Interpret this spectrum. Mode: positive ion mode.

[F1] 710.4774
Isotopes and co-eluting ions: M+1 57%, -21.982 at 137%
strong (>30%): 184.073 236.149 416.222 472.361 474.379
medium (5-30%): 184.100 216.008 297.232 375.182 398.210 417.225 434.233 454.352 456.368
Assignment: No formula scored well. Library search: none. tR 13.6 min. CE 30.

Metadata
Organism: Mus musculus
MS platform: Thermo Q Exactive Orbitrap
This injection: strain: C57BL/6; material: kidney; treatment: sham surgery; method: positive mode; time: day 21 after surgery; chromatography: Reversed phase; ACQUITY UPLC® HSS T3 column
Study: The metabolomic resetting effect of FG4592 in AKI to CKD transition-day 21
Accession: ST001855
